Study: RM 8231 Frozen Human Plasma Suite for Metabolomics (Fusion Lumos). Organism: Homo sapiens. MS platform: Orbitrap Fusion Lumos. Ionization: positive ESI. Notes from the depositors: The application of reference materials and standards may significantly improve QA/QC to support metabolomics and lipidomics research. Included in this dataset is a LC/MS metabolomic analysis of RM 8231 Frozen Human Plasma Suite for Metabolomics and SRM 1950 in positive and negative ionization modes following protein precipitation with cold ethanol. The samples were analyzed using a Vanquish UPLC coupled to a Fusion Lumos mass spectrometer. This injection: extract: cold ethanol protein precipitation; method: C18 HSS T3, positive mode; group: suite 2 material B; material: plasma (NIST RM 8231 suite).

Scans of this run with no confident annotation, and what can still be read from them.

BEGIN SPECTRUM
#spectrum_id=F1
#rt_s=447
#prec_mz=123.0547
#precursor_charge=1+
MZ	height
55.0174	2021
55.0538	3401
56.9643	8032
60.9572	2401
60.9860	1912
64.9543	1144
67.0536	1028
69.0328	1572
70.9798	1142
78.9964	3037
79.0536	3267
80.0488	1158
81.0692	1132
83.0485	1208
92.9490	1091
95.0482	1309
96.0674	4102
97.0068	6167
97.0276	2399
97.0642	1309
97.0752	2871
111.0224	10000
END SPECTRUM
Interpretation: The ion is C6H7N2O+. This scan alone may not settle the call. Much of the strong signal is not assigned to this ion.

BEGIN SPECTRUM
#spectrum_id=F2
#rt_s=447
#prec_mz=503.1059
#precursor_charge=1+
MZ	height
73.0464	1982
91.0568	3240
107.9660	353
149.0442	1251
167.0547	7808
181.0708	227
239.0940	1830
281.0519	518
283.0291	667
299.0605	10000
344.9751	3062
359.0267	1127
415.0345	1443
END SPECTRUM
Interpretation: Reads as siloxane background ion. (p = 0.95)

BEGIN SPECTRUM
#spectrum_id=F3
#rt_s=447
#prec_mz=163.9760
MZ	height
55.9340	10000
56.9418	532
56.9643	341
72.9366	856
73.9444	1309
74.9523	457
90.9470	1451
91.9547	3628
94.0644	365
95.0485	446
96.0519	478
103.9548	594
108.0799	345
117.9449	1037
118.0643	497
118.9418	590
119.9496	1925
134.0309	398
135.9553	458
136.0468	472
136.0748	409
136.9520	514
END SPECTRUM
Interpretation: Reads as inorganic or metal-containing ion. (p = 0.80)

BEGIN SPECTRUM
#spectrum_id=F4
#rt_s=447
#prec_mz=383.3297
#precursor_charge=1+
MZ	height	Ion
57.0693	870	C4H9+
67.0536	451	C5H7+
69.0691	610	C5H9+
71.0850	617	C5H11+
81.0690	3379	C6H9+
83.0846	430	C6H11+
85.1004	403	C6H13+
93.0690	464	C7H9+
95.0845	1179	C7H11+
97.1003	363	C7H13+
107.0482	541	C7H7O+
107.0850	364	C8H11+
109.1003	621	C8H13+
121.1002	366	C9H13+
123.1156	357	C9H15+
135.1157	438	C10H15+
157.1001	498	C12H13+
161.0950	448	C11H13O+
175.1099	556	C12H15O+
247.2405	612	C18H31+
327.0761	429
383.3290	10000	precursor
END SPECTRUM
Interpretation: Tentatively 3,5-cholestadien-7-one, CC(C)CCCC(C)C1CCC2C3C(=O)C=C4C=CCCC4(C)C3CCC12C or a related isomer (C27H42O, [M+H]+). Class: Steroids and steroid derivatives. (p = 0.51).
Chance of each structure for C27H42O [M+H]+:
- 3,5-cholestadien-7-one, CC(C)CCCC(C)C1CCC2C3C(=O)C=C4C=CCCC4(C)C3CCC12C 0.41
- CC(C)CCCC(C)C1CCC2C3=CC=C4CC(=O)CCC4(C)C3CCC21C 0.20
- CC(C)CCCC(C)C1CCC2C3=CC(=O)C4CC=CCC4(C)C3CCC21C 0.06
- other 0.33

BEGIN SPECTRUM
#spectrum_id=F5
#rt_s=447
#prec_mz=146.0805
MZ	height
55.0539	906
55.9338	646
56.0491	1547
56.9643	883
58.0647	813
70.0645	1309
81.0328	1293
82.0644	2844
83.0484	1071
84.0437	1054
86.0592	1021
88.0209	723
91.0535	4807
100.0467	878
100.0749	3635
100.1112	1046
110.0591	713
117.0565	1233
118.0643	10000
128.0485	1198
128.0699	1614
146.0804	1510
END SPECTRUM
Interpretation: Best ion formula, uncertain: C6H12NO3+.

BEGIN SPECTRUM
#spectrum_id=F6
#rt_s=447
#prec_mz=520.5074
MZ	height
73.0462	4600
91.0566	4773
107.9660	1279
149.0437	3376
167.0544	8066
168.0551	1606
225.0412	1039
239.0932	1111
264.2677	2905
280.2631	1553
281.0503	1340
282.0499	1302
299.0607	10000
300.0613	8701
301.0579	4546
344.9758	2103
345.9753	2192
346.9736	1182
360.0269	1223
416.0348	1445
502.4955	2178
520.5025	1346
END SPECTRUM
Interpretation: Mass differences fit H2O to 502.4955. Low-mass fragments fit 149.0437 C5H9O5+.

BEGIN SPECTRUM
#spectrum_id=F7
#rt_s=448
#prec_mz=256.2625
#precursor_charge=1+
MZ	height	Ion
55.0538	327	C4H7+
56.9644	346
57.0693	2500	C4H9+
69.0693	421	C5H9+
71.0848	497	C5H11+
74.0592	716	C3H8NO+
81.0689	202	C6H9+
83.0847	265	C6H11+
84.9589	780
86.0584	198
88.0749	2195	C4H10NO+
102.0904	1467	C5H12NO+
116.1062	405	C6H14NO+
204.9463	182
225.0413	236
229.0001	326
243.0163	288
247.0110	303
256.2622	10000	precursor
END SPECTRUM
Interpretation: [M+H]+ of C16H33NO; probably Palmitamide, CCCCCCCCCCCCCCCC(N)=O or a near isomer. Class: Fatty Acyls. (p = 0.77).
Chance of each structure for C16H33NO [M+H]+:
- Palmitamide, CCCCCCCCCCCCCCCC(N)=O 0.44
- other 0.56

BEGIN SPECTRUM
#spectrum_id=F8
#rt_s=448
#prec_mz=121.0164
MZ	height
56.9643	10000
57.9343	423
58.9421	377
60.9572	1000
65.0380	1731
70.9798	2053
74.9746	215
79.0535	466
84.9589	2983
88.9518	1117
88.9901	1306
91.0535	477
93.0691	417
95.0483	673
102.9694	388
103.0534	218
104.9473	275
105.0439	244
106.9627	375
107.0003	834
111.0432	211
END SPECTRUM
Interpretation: Reads as calcium adduct ion (CaC2H9O3+). (p = 0.84)

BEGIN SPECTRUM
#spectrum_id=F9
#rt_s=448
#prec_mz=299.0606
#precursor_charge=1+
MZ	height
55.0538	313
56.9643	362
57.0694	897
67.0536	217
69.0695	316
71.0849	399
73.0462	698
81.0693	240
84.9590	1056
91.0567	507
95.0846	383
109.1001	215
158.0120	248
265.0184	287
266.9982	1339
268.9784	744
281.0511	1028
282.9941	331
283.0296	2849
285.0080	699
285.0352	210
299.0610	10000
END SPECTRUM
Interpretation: Low-mass fragments fit 95.0846 C7H11+, 81.0693 C6H9+, 71.0849 C5H11+, 69.0695 C5H9+, 67.0536 C5H7+, 57.0694 C4H9+, 55.0538 C4H7+.

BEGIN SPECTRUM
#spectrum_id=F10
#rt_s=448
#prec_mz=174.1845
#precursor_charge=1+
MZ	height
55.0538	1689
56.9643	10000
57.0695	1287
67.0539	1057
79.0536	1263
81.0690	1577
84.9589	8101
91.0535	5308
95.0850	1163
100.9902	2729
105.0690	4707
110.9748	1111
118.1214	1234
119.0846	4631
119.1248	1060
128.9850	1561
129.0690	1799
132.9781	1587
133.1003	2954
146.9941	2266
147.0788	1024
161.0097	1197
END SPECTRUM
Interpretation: The ion is C10H24NO+. This scan alone may not settle the call. Much of the strong signal is not assigned to this ion.

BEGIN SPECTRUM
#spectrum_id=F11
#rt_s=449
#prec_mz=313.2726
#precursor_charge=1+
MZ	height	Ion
55.0537	1119	C4H7+
57.0329	3269	C3H5O+
57.0693	10000	C4H9+
67.0535	1288	C5H7+
69.0692	1589	C5H9+
71.0848	5854	C5H11+
81.0690	1833	C6H9+
83.0847	1667	C6H11+
84.9588	1241
85.1003	3469	C6H13+
89.0589	515
95.0846	2974	C7H11+
97.1003	794	C7H13+
103.0744	336
109.1001	1409	C8H13+
123.1157	531	C9H15+
257.2467	463
266.9971	442
283.0289	1571
299.0602	4614
300.0609	643
313.2723	4568	precursor
END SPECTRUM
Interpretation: Tentatively the lipid MG 16:0 (C19H38O4, [M+H-H2O]+). (p = 0.63)

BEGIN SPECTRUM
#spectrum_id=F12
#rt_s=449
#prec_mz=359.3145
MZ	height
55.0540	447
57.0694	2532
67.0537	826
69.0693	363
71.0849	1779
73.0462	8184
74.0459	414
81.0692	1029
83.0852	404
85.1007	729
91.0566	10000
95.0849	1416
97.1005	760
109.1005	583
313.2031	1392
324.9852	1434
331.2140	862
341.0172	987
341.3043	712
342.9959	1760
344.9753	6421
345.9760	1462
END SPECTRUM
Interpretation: The ion is C21H43O4+. Much of the strong signal is not assigned to this ion.

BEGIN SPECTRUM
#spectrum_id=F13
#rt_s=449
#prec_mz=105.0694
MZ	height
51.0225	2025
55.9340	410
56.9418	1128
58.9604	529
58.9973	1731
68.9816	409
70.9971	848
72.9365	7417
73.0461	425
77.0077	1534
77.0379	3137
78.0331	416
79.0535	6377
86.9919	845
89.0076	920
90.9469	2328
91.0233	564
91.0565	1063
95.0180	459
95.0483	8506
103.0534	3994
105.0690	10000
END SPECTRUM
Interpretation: Best ion formula, uncertain: C8H9+.

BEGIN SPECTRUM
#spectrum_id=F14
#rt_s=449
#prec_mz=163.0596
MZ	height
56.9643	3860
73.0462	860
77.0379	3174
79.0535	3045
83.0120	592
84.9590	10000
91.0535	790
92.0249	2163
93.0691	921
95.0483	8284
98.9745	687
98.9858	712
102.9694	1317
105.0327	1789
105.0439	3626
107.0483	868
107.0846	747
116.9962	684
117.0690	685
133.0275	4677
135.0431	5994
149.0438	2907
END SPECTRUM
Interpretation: Best ion formula, uncertain: C6H11O5+.

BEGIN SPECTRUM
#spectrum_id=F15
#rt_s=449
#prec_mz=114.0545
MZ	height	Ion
55.0174	2614	C3H3O+ (loss of C2H5NO)
55.0538	3510	C4H7+ (loss of CHNO2)
56.0490	892	C3H6N+ (loss of C2H2O2)
58.0283	2266	C2H4NO+ (loss of C3H4O)
58.0647	805	C3H8N+ (loss of C2O2)
67.0537	920
68.0489	9328	C4H6N+ (loss of CH2O2)
69.0693	5228
70.0645	4411	C4H8N+ (loss of CO2)
71.0314	918
71.0485	951	C4H7O+ (loss of HNCO)
72.0438	1857	C3H6NO+ (loss of C2H2O)
72.0803	825
79.0536	5311
82.0280	1165	C4H4NO+ (loss of CH4O)
84.0801	2135
86.0593	2788	C4H8NO+ (loss of CO)
86.0706	3037
96.0437	872	C5H6NO+ (loss of H2O)
96.0800	3445
97.0640	1142
114.0542	10000	precursor
END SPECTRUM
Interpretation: Likely formula C5H7NO2 ([M+H]+, ion C5H8NO2+). (p = 0.88)
